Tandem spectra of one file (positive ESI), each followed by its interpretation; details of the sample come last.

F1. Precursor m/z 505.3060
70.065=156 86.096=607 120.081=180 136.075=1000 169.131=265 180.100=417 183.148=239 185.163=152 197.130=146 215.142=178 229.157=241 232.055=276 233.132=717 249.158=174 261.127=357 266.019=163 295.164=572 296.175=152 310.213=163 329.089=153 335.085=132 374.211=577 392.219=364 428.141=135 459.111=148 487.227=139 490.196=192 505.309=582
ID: By mass alone: 120.081 C8H10N+, 86.096 C5H12N+, 70.065 C4H8N+. Possible markers: 120.081 (phenylalanine immonium), 86.096 (leucine or isoleucine immonium), 70.065 (proline immonium). Elutes at 3.5 min.

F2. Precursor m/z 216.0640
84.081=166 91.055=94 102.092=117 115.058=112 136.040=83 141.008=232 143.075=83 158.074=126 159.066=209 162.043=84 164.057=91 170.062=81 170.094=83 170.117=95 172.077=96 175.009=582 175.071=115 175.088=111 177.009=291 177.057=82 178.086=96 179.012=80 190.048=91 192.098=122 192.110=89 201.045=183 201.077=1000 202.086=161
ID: By mass alone: 102.092 C5H12NO+, 91.055 C7H7+. Elutes at 3.5 min.

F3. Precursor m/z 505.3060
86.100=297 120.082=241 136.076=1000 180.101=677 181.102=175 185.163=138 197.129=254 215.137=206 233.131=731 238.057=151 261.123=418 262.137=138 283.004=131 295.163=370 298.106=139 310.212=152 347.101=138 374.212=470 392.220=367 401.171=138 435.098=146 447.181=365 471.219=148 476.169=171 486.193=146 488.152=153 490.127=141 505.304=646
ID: By mass alone: 136.076 C8H10NO+, 120.082 C8H10N+. Possible markers: 136.076 (tyrosine immonium), 120.082 (phenylalanine immonium). Elutes at 3.5 min.

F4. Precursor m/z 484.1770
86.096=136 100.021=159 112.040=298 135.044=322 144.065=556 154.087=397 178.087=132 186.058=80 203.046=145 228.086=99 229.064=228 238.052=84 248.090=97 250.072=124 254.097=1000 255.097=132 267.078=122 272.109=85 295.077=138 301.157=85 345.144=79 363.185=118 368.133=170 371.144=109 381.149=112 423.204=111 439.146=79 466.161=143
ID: By mass alone: 154.087 C8H12NO2+, 144.065 C6H10NO3+, 112.040 C5H6NO2+, 86.096 C5H12N+. Elutes at 3.5 min.

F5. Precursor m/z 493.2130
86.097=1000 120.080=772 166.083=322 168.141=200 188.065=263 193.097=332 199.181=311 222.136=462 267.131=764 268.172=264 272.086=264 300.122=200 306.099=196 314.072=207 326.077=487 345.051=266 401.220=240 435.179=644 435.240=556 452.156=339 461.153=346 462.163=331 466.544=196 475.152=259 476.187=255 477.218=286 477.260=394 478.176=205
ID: Losses from the precursor: NH3 to 476.187. By mass alone: 86.097 C5H12N+. Possible markers: 86.097 (leucine or isoleucine immonium). Elutes at 3.5 min.

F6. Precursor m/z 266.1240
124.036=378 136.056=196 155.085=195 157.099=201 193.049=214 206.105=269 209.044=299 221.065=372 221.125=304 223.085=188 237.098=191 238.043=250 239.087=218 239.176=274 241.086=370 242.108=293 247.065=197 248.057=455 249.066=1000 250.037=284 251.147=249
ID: Losses from the precursor: C2H7N to 221.065. Elutes at 3.5 min.

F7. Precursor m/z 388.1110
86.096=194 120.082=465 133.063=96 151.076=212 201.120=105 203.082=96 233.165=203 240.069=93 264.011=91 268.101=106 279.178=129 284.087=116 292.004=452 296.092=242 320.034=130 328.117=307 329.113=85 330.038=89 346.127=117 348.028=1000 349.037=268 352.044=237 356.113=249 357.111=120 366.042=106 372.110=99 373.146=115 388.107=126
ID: By mass alone: 120.082 C8H10N+, 86.096 C5H12N+. Possible markers: 120.082 (phenylalanine immonium), 86.096 (leucine or isoleucine immonium). Elutes at 3.5 min.

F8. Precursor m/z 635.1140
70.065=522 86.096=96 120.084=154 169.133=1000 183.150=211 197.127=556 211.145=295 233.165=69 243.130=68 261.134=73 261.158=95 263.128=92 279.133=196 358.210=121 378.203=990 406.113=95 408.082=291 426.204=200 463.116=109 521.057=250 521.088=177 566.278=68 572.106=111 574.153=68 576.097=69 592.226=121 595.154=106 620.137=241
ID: By mass alone: 86.096 C5H12N+, 70.065 C4H8N+. Possible markers: 70.065 (proline immonium). Elutes at 3.5 min.

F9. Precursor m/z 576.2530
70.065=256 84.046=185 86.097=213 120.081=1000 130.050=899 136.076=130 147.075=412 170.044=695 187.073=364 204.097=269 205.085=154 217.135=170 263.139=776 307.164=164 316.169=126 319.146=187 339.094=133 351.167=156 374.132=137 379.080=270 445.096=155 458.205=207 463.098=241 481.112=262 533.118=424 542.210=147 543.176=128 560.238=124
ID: By mass alone: 130.050 C5H8NO3+, 120.081 C8H10N+, 86.097 C5H12N+, 70.065 C4H8N+. Possible markers: 120.081 (phenylalanine immonium), 86.097 (leucine or isoleucine immonium), 70.065 (proline immonium). Elutes at 3.6 min.

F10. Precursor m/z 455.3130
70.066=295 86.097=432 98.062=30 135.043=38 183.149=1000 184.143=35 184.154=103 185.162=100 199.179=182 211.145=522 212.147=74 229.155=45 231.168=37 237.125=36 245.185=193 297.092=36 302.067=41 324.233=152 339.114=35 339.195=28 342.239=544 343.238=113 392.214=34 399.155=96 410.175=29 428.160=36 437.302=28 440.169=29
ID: By mass alone: 86.097 C5H12N+, 70.066 C4H8N+. Possible markers: 86.097 (leucine or isoleucine immonium), 70.066 (proline immonium). Elutes at 3.6 min.

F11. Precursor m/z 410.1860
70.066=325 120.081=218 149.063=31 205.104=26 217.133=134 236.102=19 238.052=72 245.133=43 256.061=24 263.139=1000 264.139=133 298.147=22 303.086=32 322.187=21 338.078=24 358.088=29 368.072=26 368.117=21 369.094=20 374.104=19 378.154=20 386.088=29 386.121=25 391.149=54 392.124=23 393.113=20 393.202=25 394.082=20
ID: By mass alone: 120.081 C8H10N+, 70.066 C4H8N+. Possible markers: 120.081 (phenylalanine immonium), 70.066 (proline immonium). Elutes at 3.6 min.

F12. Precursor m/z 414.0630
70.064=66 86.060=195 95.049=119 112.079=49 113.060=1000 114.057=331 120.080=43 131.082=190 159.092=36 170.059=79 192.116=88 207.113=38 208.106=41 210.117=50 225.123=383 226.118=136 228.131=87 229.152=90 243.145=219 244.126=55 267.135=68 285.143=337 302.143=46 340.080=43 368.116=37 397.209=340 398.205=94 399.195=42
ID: By mass alone: 131.082 C5H11N2O2+, 113.060 C6H9O2+, 86.060 C4H8NO+. Elutes at 3.6 min.

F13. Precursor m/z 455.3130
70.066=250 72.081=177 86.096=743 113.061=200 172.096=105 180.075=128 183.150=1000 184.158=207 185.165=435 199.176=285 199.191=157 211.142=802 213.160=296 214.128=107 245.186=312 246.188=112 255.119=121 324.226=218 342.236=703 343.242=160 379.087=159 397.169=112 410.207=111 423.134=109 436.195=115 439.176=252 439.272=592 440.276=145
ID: By mass alone: 86.096 C5H12N+, 72.081 C4H10N+, 70.066 C4H8N+. Possible markers: 86.096 (leucine or isoleucine immonium), 70.066 (proline immonium). Elutes at 3.6 min.

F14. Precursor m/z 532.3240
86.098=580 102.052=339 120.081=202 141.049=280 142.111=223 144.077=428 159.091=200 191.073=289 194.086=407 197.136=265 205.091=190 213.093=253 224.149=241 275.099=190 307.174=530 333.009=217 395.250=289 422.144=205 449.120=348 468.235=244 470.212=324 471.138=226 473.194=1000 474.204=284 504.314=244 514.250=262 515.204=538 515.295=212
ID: By mass alone: 144.077 C5H10N3O2+, 120.081 C8H10N+. Possible markers: 120.081 (phenylalanine immonium). Elutes at 3.6 min.

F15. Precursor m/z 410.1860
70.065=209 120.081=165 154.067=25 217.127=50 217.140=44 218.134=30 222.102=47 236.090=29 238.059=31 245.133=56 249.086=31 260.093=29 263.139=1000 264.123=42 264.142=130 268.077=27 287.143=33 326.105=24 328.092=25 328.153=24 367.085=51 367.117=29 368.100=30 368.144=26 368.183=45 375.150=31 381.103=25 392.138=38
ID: By mass alone: 120.081 C8H10N+, 70.065 C4H8N+. Possible markers: 120.081 (phenylalanine immonium), 70.065 (proline immonium). Elutes at 3.6 min.

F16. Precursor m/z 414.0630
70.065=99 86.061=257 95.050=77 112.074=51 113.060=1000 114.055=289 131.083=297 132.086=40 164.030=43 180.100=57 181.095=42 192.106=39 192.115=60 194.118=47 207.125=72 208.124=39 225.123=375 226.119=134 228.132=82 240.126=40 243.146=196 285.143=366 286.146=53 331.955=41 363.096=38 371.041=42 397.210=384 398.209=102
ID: By mass alone: 114.055 C5H8NO2+, 113.060 C6H9O2+, 95.050 C6H7O+, 86.061 C4H8NO+, 70.065 C4H8N+. Elutes at 3.6 min.

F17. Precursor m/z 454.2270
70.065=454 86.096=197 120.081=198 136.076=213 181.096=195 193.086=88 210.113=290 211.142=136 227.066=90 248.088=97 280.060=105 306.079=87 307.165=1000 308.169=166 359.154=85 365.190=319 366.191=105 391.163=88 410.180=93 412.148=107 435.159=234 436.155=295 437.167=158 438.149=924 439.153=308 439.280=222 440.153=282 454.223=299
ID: By mass alone: 136.076 C8H10NO+, 120.081 C8H10N+, 70.065 C4H8N+. Possible markers: 136.076 (tyrosine immonium), 120.081 (phenylalanine immonium), 70.065 (proline immonium). Elutes at 3.6 min.

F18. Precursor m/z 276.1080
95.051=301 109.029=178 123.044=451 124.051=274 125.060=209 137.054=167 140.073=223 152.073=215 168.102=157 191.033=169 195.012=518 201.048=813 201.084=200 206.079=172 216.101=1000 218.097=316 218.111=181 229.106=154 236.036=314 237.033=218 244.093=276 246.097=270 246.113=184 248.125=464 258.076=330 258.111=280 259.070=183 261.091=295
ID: Losses from the precursor: CH2O to 246.097. By mass alone: 109.029 C6H5O2+. Elutes at 3.7 min.

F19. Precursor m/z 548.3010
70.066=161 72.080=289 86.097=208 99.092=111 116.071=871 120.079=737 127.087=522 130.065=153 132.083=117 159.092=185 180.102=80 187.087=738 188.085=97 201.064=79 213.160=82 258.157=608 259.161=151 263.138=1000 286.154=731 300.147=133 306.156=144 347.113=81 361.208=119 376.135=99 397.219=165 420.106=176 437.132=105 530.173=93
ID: By mass alone: 159.092 C10H11N2+, 116.071 C5H10NO2+, 99.092 C5H11N2+, 86.097 C5H12N+, 72.080 C4H10N+, 70.066 C4H8N+. Possible markers: 159.092 (tryptophan immonium), 86.097 (leucine or isoleucine immonium), 70.066 (proline immonium). Elutes at 3.7 min.

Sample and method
Organism: Lecanicillium psalliotae
Mass spectrometer: Xevo TQ MS
Sample: strain: H35; medium: oats
Project: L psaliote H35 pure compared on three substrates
